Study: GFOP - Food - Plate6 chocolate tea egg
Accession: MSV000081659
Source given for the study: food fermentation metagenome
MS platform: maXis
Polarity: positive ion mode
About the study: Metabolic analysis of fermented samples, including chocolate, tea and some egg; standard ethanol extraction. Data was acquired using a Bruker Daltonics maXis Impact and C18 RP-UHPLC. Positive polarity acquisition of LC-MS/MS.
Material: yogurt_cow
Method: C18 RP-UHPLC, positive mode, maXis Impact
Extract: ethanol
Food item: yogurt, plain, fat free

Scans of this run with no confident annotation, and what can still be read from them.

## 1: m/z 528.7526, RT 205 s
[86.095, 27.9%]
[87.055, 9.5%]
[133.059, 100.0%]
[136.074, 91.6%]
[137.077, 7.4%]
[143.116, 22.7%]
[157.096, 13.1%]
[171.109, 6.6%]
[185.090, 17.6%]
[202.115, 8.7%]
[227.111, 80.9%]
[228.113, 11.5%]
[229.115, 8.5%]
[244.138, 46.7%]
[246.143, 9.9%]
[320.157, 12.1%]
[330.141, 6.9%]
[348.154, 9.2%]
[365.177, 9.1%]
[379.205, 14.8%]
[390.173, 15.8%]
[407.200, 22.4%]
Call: Fragments with one fitting formula: 87.055 C3H7N2O+, 86.095 C5H12N+. Commonly read as 86.095 (leucine or isoleucine immonium), though other structures fit.

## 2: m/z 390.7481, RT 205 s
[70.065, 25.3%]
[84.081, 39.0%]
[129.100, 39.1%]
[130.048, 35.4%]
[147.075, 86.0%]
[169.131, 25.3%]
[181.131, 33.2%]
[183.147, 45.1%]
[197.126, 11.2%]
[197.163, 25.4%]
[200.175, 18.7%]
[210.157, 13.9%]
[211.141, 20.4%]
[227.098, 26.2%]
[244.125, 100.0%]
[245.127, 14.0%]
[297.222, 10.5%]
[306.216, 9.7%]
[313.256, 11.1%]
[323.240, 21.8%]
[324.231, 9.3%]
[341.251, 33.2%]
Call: Fragments with one fitting formula: 84.081 C5H10N+, 70.065 C4H8N+. Commonly read as 84.081 (lysine or pipecolate immonium), 70.065 (proline immonium), though other structures fit.

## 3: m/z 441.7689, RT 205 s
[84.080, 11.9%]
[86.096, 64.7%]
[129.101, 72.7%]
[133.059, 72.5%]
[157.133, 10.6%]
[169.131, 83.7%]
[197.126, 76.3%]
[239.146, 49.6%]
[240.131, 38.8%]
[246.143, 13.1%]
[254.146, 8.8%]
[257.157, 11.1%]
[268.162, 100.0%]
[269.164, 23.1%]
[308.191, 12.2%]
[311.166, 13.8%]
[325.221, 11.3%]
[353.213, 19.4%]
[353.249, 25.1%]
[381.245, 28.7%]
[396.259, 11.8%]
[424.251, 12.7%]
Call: Fragments with one fitting formula: 86.096 C5H12N+, 84.080 C5H10N+. Commonly read as 86.096 (leucine or isoleucine immonium), though other structures fit.

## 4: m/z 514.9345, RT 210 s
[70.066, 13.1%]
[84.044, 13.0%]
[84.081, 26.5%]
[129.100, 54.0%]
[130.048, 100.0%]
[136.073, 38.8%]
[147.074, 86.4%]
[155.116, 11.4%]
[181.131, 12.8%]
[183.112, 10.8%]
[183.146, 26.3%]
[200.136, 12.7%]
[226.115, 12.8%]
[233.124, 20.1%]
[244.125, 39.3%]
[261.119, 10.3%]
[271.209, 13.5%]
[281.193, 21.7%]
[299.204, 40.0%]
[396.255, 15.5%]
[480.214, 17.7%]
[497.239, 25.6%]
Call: Fragments with one fitting formula: 84.081 C5H10N+, 70.066 C4H8N+. Commonly read as 84.081 (lysine or pipecolate immonium), though other structures fit.

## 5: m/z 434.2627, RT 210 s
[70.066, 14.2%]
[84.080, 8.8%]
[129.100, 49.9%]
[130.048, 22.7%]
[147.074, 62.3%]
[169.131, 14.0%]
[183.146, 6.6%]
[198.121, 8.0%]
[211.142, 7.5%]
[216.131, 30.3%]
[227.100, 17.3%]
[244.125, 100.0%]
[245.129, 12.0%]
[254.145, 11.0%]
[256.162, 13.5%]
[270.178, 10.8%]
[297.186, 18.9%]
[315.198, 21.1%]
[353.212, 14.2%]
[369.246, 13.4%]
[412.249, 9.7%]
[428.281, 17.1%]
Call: Fragments with one fitting formula: 84.080 C5H10N+, 70.066 C4H8N+.

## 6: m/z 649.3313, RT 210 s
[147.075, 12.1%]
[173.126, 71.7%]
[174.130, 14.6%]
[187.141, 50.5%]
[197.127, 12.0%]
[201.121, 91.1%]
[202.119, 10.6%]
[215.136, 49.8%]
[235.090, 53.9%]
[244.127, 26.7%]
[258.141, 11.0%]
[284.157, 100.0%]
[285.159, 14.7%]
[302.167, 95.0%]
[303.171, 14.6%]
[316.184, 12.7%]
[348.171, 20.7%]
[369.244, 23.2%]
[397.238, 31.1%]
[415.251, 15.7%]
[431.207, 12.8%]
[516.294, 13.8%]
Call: Fragments with one fitting formula: 147.075 C5H11N2O3+.

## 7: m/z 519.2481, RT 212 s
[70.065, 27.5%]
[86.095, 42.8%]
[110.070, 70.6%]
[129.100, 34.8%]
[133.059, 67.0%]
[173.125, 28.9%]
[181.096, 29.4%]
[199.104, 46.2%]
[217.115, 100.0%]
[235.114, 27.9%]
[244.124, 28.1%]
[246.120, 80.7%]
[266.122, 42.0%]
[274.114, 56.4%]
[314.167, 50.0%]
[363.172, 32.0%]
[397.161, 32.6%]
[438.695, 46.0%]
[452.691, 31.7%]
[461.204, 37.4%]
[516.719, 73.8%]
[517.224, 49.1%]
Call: Fragments with one fitting formula: 86.095 C5H12N+, 70.065 C4H8N+. Commonly read as 86.095 (leucine or isoleucine immonium), 70.065 (proline immonium), though other structures fit.

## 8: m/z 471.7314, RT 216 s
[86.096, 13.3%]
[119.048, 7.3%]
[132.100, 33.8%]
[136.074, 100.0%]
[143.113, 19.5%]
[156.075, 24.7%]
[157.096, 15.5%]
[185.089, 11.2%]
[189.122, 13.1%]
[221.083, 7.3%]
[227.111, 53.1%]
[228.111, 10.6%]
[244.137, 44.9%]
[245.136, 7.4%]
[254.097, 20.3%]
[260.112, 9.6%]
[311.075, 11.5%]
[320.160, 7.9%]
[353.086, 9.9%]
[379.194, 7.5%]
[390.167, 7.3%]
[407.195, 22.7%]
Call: Fragments with one fitting formula: 86.096 C5H12N+.

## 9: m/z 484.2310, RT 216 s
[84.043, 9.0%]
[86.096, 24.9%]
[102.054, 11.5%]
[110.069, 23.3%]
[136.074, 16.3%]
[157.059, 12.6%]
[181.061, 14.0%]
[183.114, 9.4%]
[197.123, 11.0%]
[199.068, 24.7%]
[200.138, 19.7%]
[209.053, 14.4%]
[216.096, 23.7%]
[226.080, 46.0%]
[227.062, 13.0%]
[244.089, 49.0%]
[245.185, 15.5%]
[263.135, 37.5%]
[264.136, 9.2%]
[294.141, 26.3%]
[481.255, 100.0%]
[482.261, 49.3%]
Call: Fragments with one fitting formula: 102.054 C4H8NO2+, 86.096 C5H12N+. Commonly read as 86.096 (leucine or isoleucine immonium), though other structures fit.

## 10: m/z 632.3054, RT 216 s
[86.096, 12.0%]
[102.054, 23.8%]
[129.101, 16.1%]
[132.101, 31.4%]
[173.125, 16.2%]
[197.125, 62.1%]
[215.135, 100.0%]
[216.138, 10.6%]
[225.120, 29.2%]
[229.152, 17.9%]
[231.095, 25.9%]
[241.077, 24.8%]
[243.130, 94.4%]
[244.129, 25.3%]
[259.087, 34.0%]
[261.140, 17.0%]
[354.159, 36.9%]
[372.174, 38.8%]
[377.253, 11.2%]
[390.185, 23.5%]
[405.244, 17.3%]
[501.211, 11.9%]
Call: Fragments with one fitting formula: 102.054 C4H8NO2+, 86.096 C5H12N+.

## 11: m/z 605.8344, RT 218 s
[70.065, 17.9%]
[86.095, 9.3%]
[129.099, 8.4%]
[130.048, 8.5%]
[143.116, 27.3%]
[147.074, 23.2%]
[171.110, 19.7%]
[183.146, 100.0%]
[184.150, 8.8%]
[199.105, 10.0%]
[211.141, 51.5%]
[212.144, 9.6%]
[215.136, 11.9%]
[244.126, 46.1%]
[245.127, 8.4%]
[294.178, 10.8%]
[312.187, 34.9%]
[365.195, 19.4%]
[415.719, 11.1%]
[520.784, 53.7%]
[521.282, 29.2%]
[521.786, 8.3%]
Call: Fragments with one fitting formula: 86.095 C5H12N+, 70.065 C4H8N+. Commonly read as 70.065 (proline immonium), though other structures fit.

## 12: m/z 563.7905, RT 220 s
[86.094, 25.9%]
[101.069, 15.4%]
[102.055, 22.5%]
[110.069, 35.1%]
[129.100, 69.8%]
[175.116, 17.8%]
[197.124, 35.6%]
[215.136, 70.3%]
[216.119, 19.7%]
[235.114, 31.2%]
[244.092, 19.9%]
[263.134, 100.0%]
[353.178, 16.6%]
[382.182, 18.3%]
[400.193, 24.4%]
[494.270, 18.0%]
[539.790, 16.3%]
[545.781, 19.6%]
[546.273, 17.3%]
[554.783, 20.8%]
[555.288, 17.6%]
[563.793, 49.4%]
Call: Mass differences fit H2O to 545.781. Fragments with one fitting formula: 102.055 C4H8NO2+.

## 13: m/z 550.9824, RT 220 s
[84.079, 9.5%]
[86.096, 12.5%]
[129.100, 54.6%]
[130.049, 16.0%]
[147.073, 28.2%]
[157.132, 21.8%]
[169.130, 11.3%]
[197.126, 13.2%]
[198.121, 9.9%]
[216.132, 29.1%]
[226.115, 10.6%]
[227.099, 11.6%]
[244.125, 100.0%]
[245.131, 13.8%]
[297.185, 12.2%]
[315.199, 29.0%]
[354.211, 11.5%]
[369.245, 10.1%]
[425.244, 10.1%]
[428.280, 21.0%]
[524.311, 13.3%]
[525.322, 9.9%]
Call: Fragments with one fitting formula: 86.096 C5H12N+.

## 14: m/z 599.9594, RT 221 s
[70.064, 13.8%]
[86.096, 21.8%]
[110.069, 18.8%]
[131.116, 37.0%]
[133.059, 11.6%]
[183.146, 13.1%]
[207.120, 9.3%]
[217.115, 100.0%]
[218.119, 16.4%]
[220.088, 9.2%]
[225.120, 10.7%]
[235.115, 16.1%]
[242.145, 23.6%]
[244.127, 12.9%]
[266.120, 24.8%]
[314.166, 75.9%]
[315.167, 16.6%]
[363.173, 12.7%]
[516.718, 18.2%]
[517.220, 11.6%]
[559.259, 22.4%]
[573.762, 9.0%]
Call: Fragments with one fitting formula: 86.096 C5H12N+, 70.064 C4H8N+. Commonly read as 86.096 (leucine or isoleucine immonium), though other structures fit.

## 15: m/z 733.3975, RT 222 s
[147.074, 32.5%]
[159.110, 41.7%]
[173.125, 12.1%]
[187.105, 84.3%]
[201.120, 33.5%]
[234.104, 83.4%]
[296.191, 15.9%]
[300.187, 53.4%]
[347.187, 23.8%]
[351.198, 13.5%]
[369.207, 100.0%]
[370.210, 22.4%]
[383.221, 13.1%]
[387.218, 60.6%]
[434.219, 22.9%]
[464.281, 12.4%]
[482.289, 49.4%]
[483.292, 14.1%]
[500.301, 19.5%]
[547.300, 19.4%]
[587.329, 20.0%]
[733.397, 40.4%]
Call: Unassigned.

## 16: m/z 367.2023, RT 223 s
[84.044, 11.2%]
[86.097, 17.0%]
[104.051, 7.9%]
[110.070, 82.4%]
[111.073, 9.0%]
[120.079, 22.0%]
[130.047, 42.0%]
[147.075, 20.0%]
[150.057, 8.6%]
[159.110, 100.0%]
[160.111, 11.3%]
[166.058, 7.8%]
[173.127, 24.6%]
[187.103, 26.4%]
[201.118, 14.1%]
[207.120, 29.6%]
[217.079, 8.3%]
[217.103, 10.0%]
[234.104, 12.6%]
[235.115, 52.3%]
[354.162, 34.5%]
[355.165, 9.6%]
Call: Fragments with one fitting formula: 147.075 C5H11N2O3+, 86.097 C5H12N+. Commonly read as 86.097 (leucine or isoleucine immonium), though other structures fit.

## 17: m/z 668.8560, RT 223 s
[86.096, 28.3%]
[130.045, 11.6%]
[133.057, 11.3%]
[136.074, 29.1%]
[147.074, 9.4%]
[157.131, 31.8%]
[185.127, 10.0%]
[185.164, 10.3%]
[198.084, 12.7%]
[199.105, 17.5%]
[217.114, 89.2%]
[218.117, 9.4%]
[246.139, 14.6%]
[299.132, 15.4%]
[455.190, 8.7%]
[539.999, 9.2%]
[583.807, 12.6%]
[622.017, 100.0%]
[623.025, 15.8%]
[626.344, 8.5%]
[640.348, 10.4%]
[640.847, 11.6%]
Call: Fragments with one fitting formula: 86.096 C5H12N+. Commonly read as 86.096 (leucine or isoleucine immonium), though other structures fit.

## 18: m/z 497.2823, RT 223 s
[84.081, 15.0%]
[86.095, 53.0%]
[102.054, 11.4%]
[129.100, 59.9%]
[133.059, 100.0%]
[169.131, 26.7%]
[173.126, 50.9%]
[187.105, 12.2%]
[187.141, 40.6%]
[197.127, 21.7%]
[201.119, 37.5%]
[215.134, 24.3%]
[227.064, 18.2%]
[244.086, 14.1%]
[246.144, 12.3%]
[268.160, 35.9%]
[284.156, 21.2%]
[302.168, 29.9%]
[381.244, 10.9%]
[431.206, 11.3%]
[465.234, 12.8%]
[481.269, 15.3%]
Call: Fragments with one fitting formula: 102.054 C4H8NO2+, 86.095 C5H12N+, 84.081 C5H10N+. Commonly read as 86.095 (leucine or isoleucine immonium), though other structures fit.

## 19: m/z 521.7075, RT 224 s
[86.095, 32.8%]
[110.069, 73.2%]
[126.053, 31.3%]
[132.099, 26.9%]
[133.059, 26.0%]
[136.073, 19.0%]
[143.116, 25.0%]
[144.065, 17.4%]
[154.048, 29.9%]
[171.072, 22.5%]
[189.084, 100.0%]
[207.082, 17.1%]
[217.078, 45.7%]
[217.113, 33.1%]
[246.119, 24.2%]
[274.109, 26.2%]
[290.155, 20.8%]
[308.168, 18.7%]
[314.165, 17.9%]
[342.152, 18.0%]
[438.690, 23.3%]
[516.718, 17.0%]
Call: Fragments with one fitting formula: 86.095 C5H12N+. Commonly read as 86.095 (leucine or isoleucine immonium), though other structures fit.

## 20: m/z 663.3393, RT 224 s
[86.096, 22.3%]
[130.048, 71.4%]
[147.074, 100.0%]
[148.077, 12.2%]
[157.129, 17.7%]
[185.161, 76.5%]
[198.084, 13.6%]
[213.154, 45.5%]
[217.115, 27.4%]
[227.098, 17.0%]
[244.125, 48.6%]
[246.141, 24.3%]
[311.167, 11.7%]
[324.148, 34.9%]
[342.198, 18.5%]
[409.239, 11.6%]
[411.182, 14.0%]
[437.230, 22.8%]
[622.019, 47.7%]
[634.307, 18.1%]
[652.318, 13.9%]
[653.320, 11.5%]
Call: Fragments with one fitting formula: 86.096 C5H12N+. Commonly read as 86.096 (leucine or isoleucine immonium), though other structures fit.

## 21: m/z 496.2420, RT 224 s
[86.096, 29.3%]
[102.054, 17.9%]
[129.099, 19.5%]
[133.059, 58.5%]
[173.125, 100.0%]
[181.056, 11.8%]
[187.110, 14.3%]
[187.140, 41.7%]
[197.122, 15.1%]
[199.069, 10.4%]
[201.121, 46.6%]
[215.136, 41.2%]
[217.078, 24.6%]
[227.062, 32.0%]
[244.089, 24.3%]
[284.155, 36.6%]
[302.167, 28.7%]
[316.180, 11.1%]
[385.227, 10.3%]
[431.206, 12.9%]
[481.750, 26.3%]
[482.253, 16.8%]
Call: Mass differences fit C6H12O6 to 316.180. Fragments with one fitting formula: 102.054 C4H8NO2+, 86.096 C5H12N+. Commonly read as 86.096 (leucine or isoleucine immonium), though other structures fit.

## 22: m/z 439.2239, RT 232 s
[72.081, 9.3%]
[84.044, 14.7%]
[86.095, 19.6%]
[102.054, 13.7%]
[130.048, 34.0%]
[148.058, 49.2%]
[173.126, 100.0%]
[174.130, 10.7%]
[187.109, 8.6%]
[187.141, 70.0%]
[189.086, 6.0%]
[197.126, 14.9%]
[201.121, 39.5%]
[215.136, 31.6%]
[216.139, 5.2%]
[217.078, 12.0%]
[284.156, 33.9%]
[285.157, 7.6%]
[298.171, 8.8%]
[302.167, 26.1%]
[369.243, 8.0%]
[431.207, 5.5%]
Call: Fragments with one fitting formula: 102.054 C4H8NO2+, 86.095 C5H12N+, 72.081 C4H10N+. Commonly read as 86.095 (leucine or isoleucine immonium), though other structures fit.
